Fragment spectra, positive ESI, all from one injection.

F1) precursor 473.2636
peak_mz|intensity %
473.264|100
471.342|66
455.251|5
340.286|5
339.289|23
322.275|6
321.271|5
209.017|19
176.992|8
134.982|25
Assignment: Ion formula probably C22H43NaO7P+. Observed at 441 s.

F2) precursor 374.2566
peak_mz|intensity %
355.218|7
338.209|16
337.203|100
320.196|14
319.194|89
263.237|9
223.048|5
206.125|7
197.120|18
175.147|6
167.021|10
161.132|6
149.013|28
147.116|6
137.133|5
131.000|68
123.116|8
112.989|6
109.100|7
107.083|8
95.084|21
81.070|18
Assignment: Low-mass fragments fit 161.132 C12H17+, 147.116 C11H15+, 123.116 C9H15+, 109.100 C8H13+, 95.084 C7H11+, 81.070 C6H9+. Observed at 448 s.

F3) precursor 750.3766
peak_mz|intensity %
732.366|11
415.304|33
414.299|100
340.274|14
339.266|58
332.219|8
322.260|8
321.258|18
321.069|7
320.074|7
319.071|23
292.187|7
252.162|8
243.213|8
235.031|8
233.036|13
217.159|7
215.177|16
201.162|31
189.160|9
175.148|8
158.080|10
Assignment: No confident match or formula. Observed at 472 s.

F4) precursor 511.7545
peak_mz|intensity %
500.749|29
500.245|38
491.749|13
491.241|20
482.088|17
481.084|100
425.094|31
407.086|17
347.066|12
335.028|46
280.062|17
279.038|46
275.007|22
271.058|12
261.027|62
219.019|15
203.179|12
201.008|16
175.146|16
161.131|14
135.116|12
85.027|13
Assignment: Low-mass fragments fit 161.131 C12H17+, 135.116 C10H15+, 85.027 C4H5O2+. Observed at 317 s.

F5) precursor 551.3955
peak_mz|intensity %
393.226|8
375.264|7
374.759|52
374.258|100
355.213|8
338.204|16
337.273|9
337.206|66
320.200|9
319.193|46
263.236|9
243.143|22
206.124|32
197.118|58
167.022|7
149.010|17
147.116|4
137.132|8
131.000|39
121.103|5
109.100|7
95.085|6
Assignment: Low-mass fragments fit 137.132 C10H17+, 109.100 C8H13+, 95.085 C7H11+. Observed at 448 s.

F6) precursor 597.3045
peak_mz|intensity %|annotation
339.280|5|
338.278|24|
337.273|100|C21H37O3+
323.161|4|
319.261|4|C21H35O2+
263.233|6|C18H31O+
245.224|4|C18H29+
173.020|6|C3H10O6P+
163.146|4|C12H19+
162.110|9|
155.009|22|C3H8O5P+
147.117|6|
135.116|6|C10H15+
123.114|5|
121.101|6|C9H13+
109.101|5|C8H13+
107.085|4|C8H11+
98.984|7|H4O4P+
95.084|10|C7H11+
67.055|4|
Assignment: Tentatively the lipid LPI 18:2 (C27H49O12P, [M+H]+). (p = 0.66). Observed at 362 s.

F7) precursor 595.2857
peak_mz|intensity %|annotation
595.285|100|C25H49NaO12P+ (precursor)
578.286|2|
577.280|8|
434.238|6|
433.233|23|C21H38O7P+
416.225|9|
415.222|51|
357.052|6|C9H19NaO11P+
353.261|4|
314.278|12|
313.273|65|C19H37O3+
284.022|4|
283.017|61|
266.017|3|
265.008|31|
239.237|2|
203.051|12|C6H12NaO6+
195.002|5|C3H9NaO6P+
185.044|3|
176.992|14|C3H7NaO5P+
120.964|2|
109.097|2|
Assignment: Likely the lipid LPI 16:0 (C25H49O12P, [M+Na]+). (p = 0.83). Observed at 374 s.

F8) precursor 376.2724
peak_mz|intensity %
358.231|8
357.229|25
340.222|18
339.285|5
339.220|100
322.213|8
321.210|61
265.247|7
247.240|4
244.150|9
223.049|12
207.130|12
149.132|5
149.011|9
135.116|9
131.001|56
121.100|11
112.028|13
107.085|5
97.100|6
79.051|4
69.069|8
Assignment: Low-mass fragments fit 135.116 C10H15+, 121.100 C9H13+, 107.085 C8H11+, 97.100 C7H13+, 69.069 C5H9+. Observed at 475 s.

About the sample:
Source: Homo sapiens
Acquired on: maXis
Preparation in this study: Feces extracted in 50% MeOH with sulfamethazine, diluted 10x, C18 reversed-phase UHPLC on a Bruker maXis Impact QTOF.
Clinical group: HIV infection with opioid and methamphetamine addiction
Method: C18 RP-UHPLC, Bruker maXis Impact
Treatment: no buffer
Extract: 50% methanol
Material: feces
Study: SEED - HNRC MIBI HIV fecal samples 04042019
